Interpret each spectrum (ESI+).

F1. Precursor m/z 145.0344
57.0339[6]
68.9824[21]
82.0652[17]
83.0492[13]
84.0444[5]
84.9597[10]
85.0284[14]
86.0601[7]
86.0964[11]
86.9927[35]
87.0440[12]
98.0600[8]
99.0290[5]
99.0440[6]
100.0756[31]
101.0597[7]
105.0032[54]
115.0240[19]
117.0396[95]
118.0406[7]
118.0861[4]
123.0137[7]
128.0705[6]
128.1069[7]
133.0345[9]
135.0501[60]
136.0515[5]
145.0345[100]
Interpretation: Likely magnesium adduct ion: MgC4H9O4+. Estimated probability 0.63. Observed at 0.3 min.

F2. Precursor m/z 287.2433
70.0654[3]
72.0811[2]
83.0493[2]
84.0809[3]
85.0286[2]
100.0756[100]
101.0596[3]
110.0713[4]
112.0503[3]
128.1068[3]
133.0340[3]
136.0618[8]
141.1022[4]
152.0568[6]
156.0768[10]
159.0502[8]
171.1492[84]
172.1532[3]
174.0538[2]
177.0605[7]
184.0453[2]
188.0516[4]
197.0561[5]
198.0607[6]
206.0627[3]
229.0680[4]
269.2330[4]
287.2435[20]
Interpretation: [M+H]+ of C14H30N4O2; best candidate, uncertain: N1,N12-Diacetylspermine, CC(=O)NCCCNCCCCNCCCNC(C)=O. Estimated probability 0.70. Observed at 0.3 min.
Ranked candidates for C14H30N4O2 [M+H]+: N1,N12-Diacetylspermine, CC(=O)NCCCNCCCCNCCCNC(C)=O (0.70); not listed (0.30)
Peaks: 287.2435 precursor; 269.2330 C14H29N4O+; 171.1492 C9H19N2O+; 156.0768 C6H10N3O2+; 141.1022 C7H13N2O+; 110.0713 C5H8N3+; 100.0756 C5H10NO+

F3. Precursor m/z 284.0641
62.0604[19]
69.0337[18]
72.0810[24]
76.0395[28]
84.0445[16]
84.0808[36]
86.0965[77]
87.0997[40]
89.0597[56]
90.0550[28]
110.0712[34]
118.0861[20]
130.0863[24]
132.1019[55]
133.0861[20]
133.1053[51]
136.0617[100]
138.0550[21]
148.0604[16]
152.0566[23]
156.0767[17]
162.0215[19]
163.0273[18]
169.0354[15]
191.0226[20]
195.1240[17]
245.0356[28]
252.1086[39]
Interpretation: Best ion formula, uncertain: C9H15KN3O5+. This ion alone may not settle the call. Estimated probability 0.64. Observed at 0.3 min.
Peaks: 191.0226 C7H8KN2O2+; 163.0273 C6H8KN2O+; 156.0767 C6H10N3O2+; 148.0604 C5H10NO4+; 138.0550 C7H8NO2+; 132.1019 C6H14NO2+; 130.0863 C6H12NO2+; 118.0861 C5H12NO2+; 110.0712 C5H8N3+; 90.0550 C3H8NO2+; 89.0597 C4H9O2+; 86.0965 C5H12N+; 84.0808 C5H10N+; 84.0445 C4H6NO+; 76.0395 C2H6NO2+; 72.0810 C4H10N+; 69.0337 C4H5O+; 62.0604 C2H8NO+

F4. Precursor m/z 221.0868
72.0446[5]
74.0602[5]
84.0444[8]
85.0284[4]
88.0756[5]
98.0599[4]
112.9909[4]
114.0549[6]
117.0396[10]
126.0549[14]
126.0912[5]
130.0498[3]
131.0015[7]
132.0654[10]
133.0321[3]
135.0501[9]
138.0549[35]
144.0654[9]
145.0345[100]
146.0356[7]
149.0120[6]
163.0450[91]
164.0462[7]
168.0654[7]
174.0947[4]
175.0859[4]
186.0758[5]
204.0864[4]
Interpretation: Formula: undetermined. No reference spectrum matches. Observed at 0.3 min.

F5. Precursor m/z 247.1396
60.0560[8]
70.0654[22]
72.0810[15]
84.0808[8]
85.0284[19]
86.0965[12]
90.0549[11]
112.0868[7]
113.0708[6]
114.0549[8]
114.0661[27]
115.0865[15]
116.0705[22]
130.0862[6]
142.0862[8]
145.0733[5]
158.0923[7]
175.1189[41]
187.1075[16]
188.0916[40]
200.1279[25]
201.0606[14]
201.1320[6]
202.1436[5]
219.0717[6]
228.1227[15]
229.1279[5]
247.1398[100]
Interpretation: Likely formula C9H18N4O4 ([M+H]+, ion C9H19N4O4+). Class: Carboxylic acids and derivatives. Estimated probability 0.84. Observed at 0.4 min.
Ranked candidates for C9H18N4O4 [M+H]+: CC(O)C(=O)NC(CCCNC(=N)N)C(=O)O (in silico) (0.19); Octopine, CC(NC(CCCNC(=N)N)C(=O)O)C(=O)O (0.05); not listed (0.76)
Peaks: 247.1398 precursor; 228.1227 C9H16N4O3+•; 188.0916 C8H14NO4+; 187.1075 C8H15N2O3+; 175.1189 C6H15N4O2+; 158.0923 C6H12N3O2+; 142.0862 C7H12NO2+; 130.0862 C6H12NO2+; 116.0705 C5H10NO2+; 115.0865 C5H11N2O+; 114.0661 C4H8N3O+; 114.0549 C5H8NO2+; 113.0708 C5H9N2O+; 112.0868 C5H10N3+; 90.0549 C3H8NO2+; 86.0965 C5H12N+; 85.0284 C4H5O2+; 84.0808 C5H10N+; 72.0810 C4H10N+; 70.0654 C4H8N+

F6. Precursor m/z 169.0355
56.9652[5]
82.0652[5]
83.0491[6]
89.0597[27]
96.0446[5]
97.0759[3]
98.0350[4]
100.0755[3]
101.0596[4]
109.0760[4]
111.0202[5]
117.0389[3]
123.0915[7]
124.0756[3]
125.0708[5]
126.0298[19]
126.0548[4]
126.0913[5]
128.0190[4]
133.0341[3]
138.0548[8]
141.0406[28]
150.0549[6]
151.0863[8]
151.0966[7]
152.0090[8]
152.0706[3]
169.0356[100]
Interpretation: [M+H]+ of C5H4N4O3; best candidate, uncertain: Uric acid, O=c1[nH]c(=O)c2[nH]c(O)nc2[nH]1. Observed at 0.4 min.

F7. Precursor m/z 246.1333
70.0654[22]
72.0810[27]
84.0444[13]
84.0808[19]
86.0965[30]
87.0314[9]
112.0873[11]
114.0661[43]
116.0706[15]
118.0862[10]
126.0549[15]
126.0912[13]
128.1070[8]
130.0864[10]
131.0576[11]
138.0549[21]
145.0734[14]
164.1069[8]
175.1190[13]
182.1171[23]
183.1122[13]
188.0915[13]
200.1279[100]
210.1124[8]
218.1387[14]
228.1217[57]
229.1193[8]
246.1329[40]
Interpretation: Likely formula C11H19NO5 ([M+H]+, ion C11H20NO5+). Estimated probability 0.74. Observed at 0.4 min.
Peaks: 246.1329 precursor; 228.1217 C11H18NO4+; 218.1387 C10H20NO4+; 210.1124 C11H16NO3+; 200.1279 C10H18NO3+; 188.0915 C8H14NO4+; 182.1171 C10H16NO2+; 164.1069 C10H14NO+; 130.0864 C6H12NO2+; 128.1070 C7H14NO+; 126.0912 C7H12NO+; 126.0549 C6H8NO2+; 118.0862 C5H12NO2+; 116.0706 C5H10NO2+; 86.0965 C5H12N+; 84.0808 C5H10N+; 84.0444 C4H6NO+; 72.0810 C4H10N+; 70.0654 C4H8N+

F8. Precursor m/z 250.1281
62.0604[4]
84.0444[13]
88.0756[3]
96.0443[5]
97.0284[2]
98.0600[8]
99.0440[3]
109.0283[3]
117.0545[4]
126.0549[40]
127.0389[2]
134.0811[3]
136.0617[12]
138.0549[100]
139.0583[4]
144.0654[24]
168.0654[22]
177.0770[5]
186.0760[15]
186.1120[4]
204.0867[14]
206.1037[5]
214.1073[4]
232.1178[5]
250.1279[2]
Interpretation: [M+H]+ of C10H19NO6; best candidate, uncertain: CCOC1OC(CO)C(O)C(O)C1NC(C)=O. Estimated probability 0.64. Observed at 0.4 min.
Ranked candidates for C10H19NO6 [M+H]+: CCOC1OC(CO)C(O)C(O)C1NC(C)=O (0.64); not listed (0.36)
Peaks: 250.1279 precursor; 232.1178 C10H18NO5+; 214.1073 C10H16NO4+; 204.0867 C8H14NO5+; 186.1120 C9H16NO3+; 186.0760 C8H12NO4+; 168.0654 C8H10NO3+; 144.0654 C6H10NO3+; 138.0549 C7H8NO2+; 126.0549 C6H8NO2+; 98.0600 C5H8NO+; 96.0443 C5H6NO+; 84.0444 C4H6NO+; 62.0604 C2H8NO+

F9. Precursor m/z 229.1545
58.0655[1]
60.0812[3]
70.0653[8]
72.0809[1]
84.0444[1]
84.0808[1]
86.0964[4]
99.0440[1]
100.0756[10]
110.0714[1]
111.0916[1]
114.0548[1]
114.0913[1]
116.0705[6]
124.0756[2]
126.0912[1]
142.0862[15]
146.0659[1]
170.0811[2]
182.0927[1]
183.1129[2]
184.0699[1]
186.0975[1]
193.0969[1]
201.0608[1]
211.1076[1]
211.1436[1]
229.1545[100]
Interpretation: [M]+ of C11H21N2O3; best candidate, uncertain: Tmap, CC(C(=O)N1CCCC1C(=O)[O-])[N+](C)(C)C. Estimated probability 0.63. Observed at 0.4 min.
Ranked candidates for C11H20N2O3 [M]+: Tmap, CC(C(=O)N1CCCC1C(=O)[O-])[N+](C)(C)C (0.63); not listed (0.37)
Peaks: 229.1545 precursor; 211.1436 C11H19N2O2+; 183.1129 C9H15N2O2+; 170.0811 C8H12NO3+; 142.0862 C7H12NO2+; 126.0912 C7H12NO+; 124.0756 C7H10NO+; 116.0705 C5H10NO2+; 114.0913 C6H12NO+; 114.0548 C5H8NO2+; 111.0916 C6H11N2+; 100.0756 C5H10NO+; 99.0440 C5H7O2+; 86.0964 C5H12N+; 84.0808 C5H10N+; 84.0444 C4H6NO+; 72.0809 C4H10N+; 70.0653 C4H8N+; 60.0812 C3H10N+; 58.0655 C3H8N+

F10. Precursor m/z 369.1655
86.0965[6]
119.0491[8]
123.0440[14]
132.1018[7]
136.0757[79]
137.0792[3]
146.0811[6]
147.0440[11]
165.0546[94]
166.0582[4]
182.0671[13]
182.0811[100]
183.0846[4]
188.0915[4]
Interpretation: Best ion formula, uncertain: C17H25N2O7+. Class: Carboxylic acids and derivatives. Estimated probability 0.67. Observed at 0.4 min.
Peaks: 188.0915 C8H14NO4+; 182.0811 C9H12NO3+; 165.0546 C9H9O3+; 147.0440 C9H7O2+; 146.0811 C6H12NO3+; 136.0757 C8H10NO+; 132.1018 C6H14NO2+; 123.0440 C7H7O2+; 119.0491 C8H7O+; 86.0965 C5H12N+

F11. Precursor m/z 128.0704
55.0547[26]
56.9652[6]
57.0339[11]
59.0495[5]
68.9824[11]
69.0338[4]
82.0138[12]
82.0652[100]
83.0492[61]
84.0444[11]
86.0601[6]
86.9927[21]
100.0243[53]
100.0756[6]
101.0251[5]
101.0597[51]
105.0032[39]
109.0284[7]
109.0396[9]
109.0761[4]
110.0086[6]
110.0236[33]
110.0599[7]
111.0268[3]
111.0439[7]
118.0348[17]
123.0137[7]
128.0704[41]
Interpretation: Likely formula C6H9NO2 ([M+H]+, ion C6H10NO2+). Estimated probability 0.81. Observed at 0.4 min.
Peaks: 128.0704 precursor; 111.0439 C6H7O2+; 110.0599 C6H8NO+; 101.0597 C5H9O2+; 100.0756 C5H10NO+; 86.0601 C4H8NO+; 84.0444 C4H6NO+; 83.0492 C5H7O+; 82.0652 C5H8N+; 69.0338 C4H5O+; 59.0495 C3H7O+; 57.0339 C3H5O+; 55.0547 C4H7+

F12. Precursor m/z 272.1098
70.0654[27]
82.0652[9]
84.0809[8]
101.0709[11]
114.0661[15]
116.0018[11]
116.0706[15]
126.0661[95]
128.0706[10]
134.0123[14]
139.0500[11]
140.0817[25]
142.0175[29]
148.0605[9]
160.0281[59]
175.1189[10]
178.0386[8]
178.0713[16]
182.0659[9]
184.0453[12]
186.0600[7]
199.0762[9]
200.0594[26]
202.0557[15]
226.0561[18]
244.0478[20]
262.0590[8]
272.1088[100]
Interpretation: Best ion formula, uncertain: C10H19NNaO6+. This scan alone may not settle the call. Observed at 0.4 min.

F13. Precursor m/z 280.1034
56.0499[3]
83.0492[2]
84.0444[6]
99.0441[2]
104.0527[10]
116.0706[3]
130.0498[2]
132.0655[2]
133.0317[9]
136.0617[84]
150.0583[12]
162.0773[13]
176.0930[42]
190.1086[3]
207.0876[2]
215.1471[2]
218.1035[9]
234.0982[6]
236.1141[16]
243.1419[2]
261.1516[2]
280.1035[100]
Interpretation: Tentatively decoyinine, C=C1OC(CO)(n2cnc3c(N)ncnc32)C(O)C1O or a related isomer (C11H13N5O4, [M+H]+). Class: Imidazopyrimidines. Estimated probability 0.57. Observed at 0.4 min.
Ranked candidates for C11H13N5O4 [M+H]+: decoyinine, C=C1OC(CO)(n2cnc3c(N)ncnc32)C(O)C1O (0.37); Nc1ncnc2c1ncn2C1(C(=O)O)CCC(O)C1O (0.03); not listed (0.60)
Peaks: 280.1035 precursor; 236.1141 C10H14N5O2+; 234.0982 C10H12N5O2+; 218.1035 C10H12N5O+; 176.0930 C8H10N5+; 162.0773 C7H8N5+; 136.0617 C5H6N5+; 84.0444 C4H6NO+

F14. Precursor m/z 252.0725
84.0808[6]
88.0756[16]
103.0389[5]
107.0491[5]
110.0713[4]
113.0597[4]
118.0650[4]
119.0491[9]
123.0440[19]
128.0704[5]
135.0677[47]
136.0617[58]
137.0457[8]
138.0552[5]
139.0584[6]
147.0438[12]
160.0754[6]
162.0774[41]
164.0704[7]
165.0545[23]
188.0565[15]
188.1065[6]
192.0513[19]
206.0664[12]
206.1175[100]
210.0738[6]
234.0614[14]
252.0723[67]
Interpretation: Composition C9H10N5O4+; not identified further. Estimated probability 1.00. Observed at 0.4 min.
Peaks: 252.0723 precursor; 234.0614 C9H8N5O3+; 206.0664 C8H8N5O2+; 192.0513 C7H6N5O2+; 188.0565 C8H6N5O+; 162.0774 C7H8N5+; 138.0552 C7H8NO2+; 137.0457 C5H5N4O+; 136.0617 C5H6N5+; 128.0704 C6H10NO2+; 103.0389 C4H7O3+

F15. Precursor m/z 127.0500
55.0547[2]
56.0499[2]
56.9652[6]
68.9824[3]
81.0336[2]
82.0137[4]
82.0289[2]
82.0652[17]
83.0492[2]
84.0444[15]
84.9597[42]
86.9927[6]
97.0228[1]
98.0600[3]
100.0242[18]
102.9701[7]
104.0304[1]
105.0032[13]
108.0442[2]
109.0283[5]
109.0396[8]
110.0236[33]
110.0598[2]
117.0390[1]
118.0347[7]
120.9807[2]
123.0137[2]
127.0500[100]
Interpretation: [M+H]+ of C5H6N2O2, probably Thymine, Cc1cnc(O)nc1O. Observed at 0.4 min.

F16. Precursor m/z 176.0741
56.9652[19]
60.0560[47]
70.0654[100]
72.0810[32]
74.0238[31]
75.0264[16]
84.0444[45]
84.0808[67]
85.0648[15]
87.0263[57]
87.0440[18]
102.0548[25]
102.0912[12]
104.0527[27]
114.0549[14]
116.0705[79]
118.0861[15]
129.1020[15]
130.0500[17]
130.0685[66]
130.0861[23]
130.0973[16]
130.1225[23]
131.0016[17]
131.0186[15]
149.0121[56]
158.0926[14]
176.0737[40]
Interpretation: Likely formula C7H13NO2S ([M+H]+, ion C7H14NO2S+). Estimated probability 0.83. Observed at 0.4 min.
Peaks: 176.0737 precursor; 130.0861 C6H12NO2+; 130.0685 C6H12NS+; 118.0861 C5H12NO2+; 116.0705 C5H10NO2+; 114.0549 C5H8NO2+; 104.0527 C4H10NS+; 102.0912 C5H12NO+; 102.0548 C4H8NO2+; 87.0440 C4H7O2+; 87.0263 C4H7S+; 85.0648 C5H9O+; 84.0808 C5H10N+; 84.0444 C4H6NO+; 75.0264 C3H7S+; 74.0238 C2H4NO2+; 72.0810 C4H10N+; 70.0654 C4H8N+

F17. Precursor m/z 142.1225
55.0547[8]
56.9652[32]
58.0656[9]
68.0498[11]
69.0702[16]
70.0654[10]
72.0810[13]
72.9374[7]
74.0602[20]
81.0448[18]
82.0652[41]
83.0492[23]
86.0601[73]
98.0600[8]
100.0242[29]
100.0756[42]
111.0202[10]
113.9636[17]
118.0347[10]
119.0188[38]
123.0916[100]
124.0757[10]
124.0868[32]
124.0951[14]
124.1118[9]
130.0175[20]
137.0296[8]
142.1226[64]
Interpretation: Likely formula C8H15NO ([M+H]+, ion C8H16NO+). Observed at 0.4 min.

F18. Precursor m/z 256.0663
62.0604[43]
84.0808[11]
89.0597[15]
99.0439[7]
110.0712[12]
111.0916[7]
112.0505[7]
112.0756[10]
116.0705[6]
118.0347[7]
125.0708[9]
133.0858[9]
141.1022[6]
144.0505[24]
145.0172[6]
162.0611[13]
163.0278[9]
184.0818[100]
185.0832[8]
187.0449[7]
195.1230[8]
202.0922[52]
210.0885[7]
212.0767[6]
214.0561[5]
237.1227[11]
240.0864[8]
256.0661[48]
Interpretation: Low-mass fragments fit 62.0604 C2H8NO+. Formula: undetermined. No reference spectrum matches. Observed at 0.4 min.

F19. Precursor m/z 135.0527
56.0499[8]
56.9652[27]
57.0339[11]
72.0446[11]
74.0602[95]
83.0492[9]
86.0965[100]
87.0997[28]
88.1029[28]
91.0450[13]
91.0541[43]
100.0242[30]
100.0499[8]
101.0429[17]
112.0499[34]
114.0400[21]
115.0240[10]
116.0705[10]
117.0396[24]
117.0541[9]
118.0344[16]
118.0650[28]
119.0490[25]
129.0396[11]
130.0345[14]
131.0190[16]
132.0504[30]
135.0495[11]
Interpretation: Best ion formula, uncertain: C5H8N2NaO+. This ion alone may not settle the call. Much of the strong signal is not assigned to this ion. Observed at 0.4 min.

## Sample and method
Organism or sample type: Homo sapiens
MS platform: Q Exactive
Study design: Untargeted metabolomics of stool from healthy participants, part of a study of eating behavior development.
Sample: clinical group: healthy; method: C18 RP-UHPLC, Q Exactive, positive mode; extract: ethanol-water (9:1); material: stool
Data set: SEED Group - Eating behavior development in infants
